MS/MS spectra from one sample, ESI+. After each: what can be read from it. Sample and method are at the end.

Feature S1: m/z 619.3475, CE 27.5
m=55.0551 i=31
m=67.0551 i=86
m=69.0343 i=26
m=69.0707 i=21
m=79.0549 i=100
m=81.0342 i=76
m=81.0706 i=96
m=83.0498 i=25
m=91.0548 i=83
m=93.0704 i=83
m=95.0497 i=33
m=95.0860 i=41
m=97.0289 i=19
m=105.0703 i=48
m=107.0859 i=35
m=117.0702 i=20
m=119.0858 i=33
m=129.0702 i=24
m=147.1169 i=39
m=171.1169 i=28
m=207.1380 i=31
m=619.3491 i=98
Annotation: Fragments with one fitting formula: 105.0703 C8H9+, 95.0860 C7H11+, 91.0548 C7H7+. No formula scored well. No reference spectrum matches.

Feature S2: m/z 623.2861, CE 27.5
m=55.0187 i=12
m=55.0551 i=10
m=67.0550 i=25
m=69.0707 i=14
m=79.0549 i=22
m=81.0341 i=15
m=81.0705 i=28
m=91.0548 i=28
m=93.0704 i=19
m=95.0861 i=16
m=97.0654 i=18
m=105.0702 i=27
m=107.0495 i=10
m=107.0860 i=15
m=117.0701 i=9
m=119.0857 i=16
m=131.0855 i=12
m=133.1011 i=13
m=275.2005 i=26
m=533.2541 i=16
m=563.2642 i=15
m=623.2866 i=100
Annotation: Neutral losses: C2H4O2 to 563.2642. Fragments with one fitting formula: 119.0857 C9H11+, 105.0702 C8H9+, 95.0861 C7H11+. No formula scored well. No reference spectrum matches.

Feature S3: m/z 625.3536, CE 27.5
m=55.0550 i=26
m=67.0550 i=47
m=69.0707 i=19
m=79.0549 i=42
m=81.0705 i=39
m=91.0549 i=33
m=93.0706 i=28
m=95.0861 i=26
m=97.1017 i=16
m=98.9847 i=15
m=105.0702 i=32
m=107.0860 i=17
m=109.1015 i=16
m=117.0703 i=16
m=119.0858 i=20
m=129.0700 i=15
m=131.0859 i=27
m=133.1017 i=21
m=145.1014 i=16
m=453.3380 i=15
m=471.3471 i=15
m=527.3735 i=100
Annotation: Fragments with one fitting formula: 131.0859 C10H11+, 105.0702 C8H9+, 95.0861 C7H11+. No formula scored well. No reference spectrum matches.

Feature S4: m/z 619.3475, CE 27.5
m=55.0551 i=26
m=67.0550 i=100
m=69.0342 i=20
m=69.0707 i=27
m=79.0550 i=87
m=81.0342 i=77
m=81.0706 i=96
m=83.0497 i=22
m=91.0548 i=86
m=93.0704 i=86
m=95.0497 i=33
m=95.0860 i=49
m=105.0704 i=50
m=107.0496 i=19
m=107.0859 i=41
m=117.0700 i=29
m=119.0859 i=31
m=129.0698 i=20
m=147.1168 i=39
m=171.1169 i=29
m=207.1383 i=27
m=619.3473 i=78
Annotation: Fragments with one fitting formula: 105.0704 C8H9+, 95.0860 C7H11+, 93.0704 C7H9+. No formula scored well. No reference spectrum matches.

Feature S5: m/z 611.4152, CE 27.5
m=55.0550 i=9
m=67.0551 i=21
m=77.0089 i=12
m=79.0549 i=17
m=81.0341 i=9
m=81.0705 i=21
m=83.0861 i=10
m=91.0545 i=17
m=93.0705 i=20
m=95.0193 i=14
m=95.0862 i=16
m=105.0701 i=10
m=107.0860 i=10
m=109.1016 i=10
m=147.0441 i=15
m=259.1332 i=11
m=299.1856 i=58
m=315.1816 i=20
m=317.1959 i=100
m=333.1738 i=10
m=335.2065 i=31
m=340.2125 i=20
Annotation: Fragments with one fitting formula: 107.0860 C8H11+, 105.0701 C8H9+, 91.0545 C7H7+. No formula scored well. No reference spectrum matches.

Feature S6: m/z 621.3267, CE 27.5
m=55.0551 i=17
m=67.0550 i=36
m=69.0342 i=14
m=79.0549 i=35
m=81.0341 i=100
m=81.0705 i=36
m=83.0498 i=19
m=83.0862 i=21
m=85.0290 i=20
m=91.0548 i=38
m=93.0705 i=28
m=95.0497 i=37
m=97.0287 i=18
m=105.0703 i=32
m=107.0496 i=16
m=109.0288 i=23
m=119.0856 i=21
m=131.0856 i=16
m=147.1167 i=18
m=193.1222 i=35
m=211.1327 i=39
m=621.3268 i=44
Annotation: Fragment formulas: 211.1327 C12H19O3+, 91.0548 C7H7+, 81.0341 C5H5O+. Best ion formula, uncertain: C33H49O11+.

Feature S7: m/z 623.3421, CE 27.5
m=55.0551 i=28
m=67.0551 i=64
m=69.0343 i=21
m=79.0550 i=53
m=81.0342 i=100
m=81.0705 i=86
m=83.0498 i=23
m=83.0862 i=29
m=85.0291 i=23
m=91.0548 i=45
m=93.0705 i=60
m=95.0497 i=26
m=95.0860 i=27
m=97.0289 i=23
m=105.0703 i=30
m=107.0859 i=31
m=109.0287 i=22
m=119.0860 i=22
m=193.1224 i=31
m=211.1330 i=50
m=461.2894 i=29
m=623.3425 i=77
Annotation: Neutral losses: C6H10O5 to 461.2894. Assigned ions: 93.0705 C7H9+, 81.0705 C6H9+, 81.0342 C5H5O+, 67.0551 C5H7+. Best ion formula, uncertain: C33H51O11+.

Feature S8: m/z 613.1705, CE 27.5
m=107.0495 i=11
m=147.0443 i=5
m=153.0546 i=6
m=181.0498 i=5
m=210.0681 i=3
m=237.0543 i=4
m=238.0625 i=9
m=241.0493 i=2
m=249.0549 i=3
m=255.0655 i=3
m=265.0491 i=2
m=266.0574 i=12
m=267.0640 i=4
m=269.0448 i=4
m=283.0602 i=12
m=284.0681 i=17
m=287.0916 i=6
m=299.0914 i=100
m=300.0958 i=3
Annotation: Ranked ion formulas (unconfirmed): C34H29O11+ 0.85. Top candidate: [M+H]+ of C34H28O11. Assuming C34H29O11+: assigned ions: 299.0914 C17H15O5+, 283.0602 C16H11O5+. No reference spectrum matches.

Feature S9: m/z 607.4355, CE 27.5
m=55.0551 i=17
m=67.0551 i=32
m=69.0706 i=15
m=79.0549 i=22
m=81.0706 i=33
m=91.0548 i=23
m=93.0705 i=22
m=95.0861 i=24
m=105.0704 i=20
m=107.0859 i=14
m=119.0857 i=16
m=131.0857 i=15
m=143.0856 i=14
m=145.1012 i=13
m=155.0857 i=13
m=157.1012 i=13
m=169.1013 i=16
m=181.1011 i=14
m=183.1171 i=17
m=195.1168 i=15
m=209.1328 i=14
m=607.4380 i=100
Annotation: Fragments with one fitting formula: 169.1013 C13H13+, 119.0857 C9H11+, 105.0704 C8H9+. No formula scored well. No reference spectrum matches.

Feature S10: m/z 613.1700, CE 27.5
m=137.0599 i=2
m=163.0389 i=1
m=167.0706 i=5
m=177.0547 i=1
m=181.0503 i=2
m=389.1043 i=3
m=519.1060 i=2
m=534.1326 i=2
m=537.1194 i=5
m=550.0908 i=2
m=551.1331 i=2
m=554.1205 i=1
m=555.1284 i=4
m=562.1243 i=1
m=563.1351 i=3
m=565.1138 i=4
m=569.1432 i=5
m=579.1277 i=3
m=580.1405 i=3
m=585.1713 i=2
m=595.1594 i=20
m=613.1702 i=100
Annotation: Neutral losses: H2O to 595.1594. Main product ions: 595.1594 C34H27O10+, 569.1432 C32H25O10+. Best ion formula, uncertain: C34H29O11+.

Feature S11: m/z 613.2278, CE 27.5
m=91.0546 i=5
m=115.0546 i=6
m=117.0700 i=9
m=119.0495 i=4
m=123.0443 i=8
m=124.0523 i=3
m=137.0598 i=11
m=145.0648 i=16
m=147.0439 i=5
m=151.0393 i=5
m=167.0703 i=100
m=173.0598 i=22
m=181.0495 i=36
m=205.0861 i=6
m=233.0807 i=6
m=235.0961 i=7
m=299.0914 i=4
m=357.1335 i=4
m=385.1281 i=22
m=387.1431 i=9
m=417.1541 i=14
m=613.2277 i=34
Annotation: Peaks explained: 417.1541 C22H25O8+, 385.1281 C21H21O7+, 181.0495 C9H9O4+, 173.0598 C11H9O2+, 167.0703 C9H11O3+, 145.0648 C10H9O+. Best ion formula, uncertain: C32H37O12+. Likely class: Furanoid lignans.

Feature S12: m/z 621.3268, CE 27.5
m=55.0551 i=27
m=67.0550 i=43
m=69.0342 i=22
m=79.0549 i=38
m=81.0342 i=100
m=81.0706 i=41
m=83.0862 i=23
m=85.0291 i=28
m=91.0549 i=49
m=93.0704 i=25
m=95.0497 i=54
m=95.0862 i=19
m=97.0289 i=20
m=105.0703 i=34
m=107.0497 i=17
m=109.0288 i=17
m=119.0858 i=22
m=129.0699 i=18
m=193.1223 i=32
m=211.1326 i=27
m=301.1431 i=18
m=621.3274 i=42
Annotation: Fragment formulas: 95.0497 C6H7O+, 91.0549 C7H7+, 81.0342 C5H5O+, 67.0550 C5H7+. Best ion formula, uncertain: C33H49O11+.

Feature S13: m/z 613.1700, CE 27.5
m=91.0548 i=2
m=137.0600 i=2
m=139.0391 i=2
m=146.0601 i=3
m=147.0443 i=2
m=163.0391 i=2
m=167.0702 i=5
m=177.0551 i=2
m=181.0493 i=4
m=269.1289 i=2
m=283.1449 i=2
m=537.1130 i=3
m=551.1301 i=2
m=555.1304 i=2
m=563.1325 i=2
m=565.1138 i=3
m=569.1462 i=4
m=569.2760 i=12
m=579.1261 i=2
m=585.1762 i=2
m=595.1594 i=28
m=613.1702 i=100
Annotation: Neutral losses: H2O to 595.1594. Peaks explained: 595.1594 C34H27O10+, 569.1462 C32H25O10+, 181.0493 C9H9O4+, 167.0702 C9H11O3+. Best ion formula, uncertain: C34H29O11+.

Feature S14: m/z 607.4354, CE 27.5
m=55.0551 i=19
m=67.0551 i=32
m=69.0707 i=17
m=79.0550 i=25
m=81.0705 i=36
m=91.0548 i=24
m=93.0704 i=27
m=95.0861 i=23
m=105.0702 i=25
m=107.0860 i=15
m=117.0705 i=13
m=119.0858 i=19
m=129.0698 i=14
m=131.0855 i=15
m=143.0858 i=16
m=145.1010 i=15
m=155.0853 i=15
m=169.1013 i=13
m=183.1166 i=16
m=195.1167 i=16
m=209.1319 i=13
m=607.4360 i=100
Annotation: Fragments with one fitting formula: 143.0858 C11H11+, 119.0858 C9H11+, 105.0702 C8H9+. No formula scored well. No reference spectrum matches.

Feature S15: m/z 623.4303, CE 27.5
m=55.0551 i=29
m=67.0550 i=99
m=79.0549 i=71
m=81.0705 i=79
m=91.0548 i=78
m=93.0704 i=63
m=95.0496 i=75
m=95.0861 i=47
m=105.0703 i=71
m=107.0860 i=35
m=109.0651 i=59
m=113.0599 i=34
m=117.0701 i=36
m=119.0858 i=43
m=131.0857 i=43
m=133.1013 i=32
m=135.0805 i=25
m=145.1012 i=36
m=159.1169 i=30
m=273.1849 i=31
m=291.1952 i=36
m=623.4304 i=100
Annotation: Fragments: 95.0496 C6H7O+, 91.0548 C7H7+, 81.0705 C6H9+, 67.0550 C5H7+. Best ion formula, uncertain: C39H59O6+.

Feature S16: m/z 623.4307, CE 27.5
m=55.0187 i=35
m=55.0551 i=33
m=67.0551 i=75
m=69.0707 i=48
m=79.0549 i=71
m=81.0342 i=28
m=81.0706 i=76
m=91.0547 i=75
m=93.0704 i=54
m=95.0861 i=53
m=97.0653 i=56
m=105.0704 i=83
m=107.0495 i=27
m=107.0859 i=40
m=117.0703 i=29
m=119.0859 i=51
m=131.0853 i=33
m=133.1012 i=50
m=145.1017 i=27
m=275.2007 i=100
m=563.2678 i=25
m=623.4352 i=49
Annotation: Fragments with one fitting formula: 105.0704 C8H9+, 97.0653 C6H9O+, 91.0547 C7H7+. No formula scored well. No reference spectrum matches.

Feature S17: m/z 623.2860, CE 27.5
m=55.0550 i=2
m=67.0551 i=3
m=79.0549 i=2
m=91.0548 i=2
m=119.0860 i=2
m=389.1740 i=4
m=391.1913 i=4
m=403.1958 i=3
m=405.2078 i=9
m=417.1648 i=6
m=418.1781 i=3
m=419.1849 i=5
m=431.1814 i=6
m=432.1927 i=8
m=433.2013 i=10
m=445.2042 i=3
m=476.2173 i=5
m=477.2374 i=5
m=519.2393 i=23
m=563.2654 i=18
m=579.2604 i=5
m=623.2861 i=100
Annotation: Neutral losses: C2H4O2 to 563.2654. Best ion formula, uncertain: C36H39N4O6+.

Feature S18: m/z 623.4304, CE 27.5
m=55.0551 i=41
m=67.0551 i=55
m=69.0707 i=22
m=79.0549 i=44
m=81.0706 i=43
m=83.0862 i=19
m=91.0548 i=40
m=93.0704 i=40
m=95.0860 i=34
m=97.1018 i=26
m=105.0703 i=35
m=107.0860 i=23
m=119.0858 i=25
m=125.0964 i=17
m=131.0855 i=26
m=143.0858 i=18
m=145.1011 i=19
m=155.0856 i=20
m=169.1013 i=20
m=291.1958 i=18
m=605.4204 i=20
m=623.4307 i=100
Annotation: Neutral losses: H2O to 605.4204. Fragments with one fitting formula: 105.0703 C8H9+, 95.0860 C7H11+, 93.0704 C7H9+. No formula scored well. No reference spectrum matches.

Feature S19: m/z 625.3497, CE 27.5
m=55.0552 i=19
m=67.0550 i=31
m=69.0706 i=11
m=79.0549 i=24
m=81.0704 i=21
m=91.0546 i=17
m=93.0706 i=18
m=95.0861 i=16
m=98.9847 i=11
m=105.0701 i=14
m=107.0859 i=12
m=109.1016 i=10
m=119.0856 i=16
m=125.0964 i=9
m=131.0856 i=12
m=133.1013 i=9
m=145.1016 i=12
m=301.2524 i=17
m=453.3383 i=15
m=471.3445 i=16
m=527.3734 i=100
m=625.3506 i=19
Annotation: Neutral losses: H3PO4 to 527.3734. Fragment formulas: 527.3734 C33H51O5+, 67.0550 C5H7+. A weak lead: PA 30:6;O, C33H53O9P, [M+H]+.

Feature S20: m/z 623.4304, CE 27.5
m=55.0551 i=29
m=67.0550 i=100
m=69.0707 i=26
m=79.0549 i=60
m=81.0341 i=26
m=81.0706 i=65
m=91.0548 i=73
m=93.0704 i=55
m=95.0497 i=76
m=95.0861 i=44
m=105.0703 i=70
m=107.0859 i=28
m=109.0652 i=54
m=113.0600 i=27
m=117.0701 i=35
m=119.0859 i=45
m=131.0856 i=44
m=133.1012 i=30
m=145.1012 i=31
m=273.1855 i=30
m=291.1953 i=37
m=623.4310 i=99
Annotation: Fragments: 95.0497 C6H7O+, 91.0548 C7H7+, 67.0550 C5H7+. Best ion formula, uncertain: C39H59O6+.

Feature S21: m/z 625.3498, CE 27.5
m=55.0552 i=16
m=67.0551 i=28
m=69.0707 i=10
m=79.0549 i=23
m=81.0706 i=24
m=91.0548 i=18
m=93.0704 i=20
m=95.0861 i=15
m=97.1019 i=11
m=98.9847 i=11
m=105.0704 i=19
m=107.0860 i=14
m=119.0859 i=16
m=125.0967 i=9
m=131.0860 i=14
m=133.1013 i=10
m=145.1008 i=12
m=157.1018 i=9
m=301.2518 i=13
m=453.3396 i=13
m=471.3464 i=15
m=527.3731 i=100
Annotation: Neutral losses: H3PO4 to 527.3731. Main product ions: 527.3731 C33H51O5+, 105.0704 C8H9+, 93.0704 C7H9+, 81.0706 C6H9+, 79.0549 C6H7+, 67.0551 C5H7+. A weak lead: PA 30:6;O, C33H53O9P, [M+H]+.

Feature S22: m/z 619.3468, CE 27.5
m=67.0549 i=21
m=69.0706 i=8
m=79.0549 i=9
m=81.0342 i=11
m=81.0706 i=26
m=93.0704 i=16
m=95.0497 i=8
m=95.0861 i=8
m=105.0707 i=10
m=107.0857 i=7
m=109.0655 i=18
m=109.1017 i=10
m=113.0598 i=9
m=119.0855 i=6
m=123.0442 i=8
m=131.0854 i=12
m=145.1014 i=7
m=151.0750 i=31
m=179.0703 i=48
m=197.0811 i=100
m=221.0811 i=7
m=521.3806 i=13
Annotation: Fragments with one fitting formula: 131.0854 C10H11+, 109.1017 C8H13+, 93.0704 C7H9+. No formula scored well. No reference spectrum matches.

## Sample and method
Study organism: Indigofera bungeana
MS platform: Q Exactive
Data set: Reference metabolome of Indigofera bungeana, several tissues, redundant spectra removed
